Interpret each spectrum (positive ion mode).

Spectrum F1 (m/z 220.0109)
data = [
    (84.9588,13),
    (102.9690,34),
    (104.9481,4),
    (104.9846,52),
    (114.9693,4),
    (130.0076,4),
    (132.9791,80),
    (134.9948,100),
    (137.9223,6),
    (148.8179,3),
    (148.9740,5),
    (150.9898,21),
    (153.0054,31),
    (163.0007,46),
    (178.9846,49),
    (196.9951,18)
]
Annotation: Ranked ion formulas (unconfirmed): C5H7N3O5P+ (score 0.73, explains 69%). Top candidate: [M+H]+ of C5H6N3O5P. Assuming C5H7N3O5P+: main product ions: 178.9846 C3H4N2O5P+, 153.0054 C2H6N2O4P+, 150.9898 C2H4N2O4P+, 148.9740 C2H2N2O4P+, 134.9948 C2H4N2O3P+, 132.9791 C2H2N2O3P+. Retention 14.2 min.

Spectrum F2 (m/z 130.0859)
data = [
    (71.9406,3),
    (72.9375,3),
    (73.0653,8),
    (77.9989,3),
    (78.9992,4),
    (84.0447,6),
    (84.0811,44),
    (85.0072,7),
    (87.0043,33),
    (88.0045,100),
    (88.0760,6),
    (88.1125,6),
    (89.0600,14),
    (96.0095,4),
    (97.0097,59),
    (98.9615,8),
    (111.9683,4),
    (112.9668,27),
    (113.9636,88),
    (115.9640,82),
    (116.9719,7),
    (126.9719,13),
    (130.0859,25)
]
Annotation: Tentative composition C6H12NO2+. This scan alone may not settle the call. Some main peaks are unassigned, so the spectrum may be mixed. Retention 14.3 min.

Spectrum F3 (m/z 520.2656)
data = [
    (57.0342,4),
    (67.0548,27,"C5H7+"),
    (69.0702,5,"C5H9+"),
    (79.0545,15,"C6H7+"),
    (81.0703,37,"C6H9+"),
    (88.0397,11,"C3H6NO2+"),
    (91.0544,10,"C7H7+"),
    (93.0702,21,"C7H9+"),
    (95.0857,36,"C7H11+"),
    (105.0701,4),
    (107.0856,16,"C8H11+"),
    (109.1014,13,"C8H13+"),
    (119.0860,5,"C9H11+"),
    (121.1011,15,"C9H13+"),
    (123.1171,5,"C9H15+"),
    (131.0856,4,"C10H11+"),
    (133.1005,7,"C10H13+"),
    (135.1165,9,"C10H15+"),
    (137.1321,3),
    (149.1318,3),
    (163.1477,5,"C12H19+"),
    (173.1329,3),
    (184.0734,11,"C5H15NO4P+"),
    (335.2562,100),
    (336.2602,14),
    (455.7375,3)
]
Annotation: Composition C24H43NO9P+; not identified further. Class: Glycerophospholipids. Retention 14.3 min.

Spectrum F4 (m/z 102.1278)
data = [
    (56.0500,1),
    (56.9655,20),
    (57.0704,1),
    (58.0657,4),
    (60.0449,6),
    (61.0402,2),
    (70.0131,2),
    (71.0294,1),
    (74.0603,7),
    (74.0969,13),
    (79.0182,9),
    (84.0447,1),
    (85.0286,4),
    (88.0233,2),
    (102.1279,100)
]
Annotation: C6H16N+; most likely C6H15N as [M+H]+. No structure assigned. Retention 14.3 min.

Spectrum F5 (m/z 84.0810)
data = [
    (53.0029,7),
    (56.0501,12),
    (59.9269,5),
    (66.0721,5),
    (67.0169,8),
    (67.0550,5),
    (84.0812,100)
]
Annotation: C5H10N+; most likely C5H9N as [M+H]+. No structure assigned. Retention 14.6 min.

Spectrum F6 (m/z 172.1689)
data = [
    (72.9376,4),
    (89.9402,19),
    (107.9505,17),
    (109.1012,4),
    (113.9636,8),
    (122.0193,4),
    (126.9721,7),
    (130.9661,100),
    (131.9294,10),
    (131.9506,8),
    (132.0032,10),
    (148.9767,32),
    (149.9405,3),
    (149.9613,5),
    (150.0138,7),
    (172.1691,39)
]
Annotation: Tentative composition C10H22NO+. This spectrum alone may not be enough to confirm it. Some main peaks are unassigned, so the spectrum may be mixed. Retention 14.7 min.

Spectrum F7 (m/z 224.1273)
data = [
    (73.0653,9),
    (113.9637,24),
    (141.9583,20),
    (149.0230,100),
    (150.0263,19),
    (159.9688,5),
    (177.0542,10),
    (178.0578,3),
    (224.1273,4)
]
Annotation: Tentative composition C12H18NO3+. This spectrum alone may not be enough to confirm it. Some main peaks are unassigned, so the spectrum may be mixed. Retention 14.7 min.

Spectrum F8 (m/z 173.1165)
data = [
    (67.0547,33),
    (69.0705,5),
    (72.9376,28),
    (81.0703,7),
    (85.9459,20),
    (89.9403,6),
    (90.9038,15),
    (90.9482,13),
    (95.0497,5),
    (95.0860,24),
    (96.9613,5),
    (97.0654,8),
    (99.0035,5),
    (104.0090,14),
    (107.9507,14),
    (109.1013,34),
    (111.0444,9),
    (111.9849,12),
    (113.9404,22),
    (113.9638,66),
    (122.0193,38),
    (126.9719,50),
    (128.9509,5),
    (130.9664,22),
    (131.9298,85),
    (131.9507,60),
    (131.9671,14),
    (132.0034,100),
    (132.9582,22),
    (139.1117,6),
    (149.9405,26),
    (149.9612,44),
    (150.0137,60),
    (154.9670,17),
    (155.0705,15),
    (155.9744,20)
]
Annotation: C9H17O3+; most likely C9H16O3 as [M+H]+. No structure assigned. Some main peaks are unassigned, so the spectrum may be mixed. Retention 14.7 min.

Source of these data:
Listed for the study as a whole: Bacteria, Fungi
Acquired on: Q Exactive Plus
Preparation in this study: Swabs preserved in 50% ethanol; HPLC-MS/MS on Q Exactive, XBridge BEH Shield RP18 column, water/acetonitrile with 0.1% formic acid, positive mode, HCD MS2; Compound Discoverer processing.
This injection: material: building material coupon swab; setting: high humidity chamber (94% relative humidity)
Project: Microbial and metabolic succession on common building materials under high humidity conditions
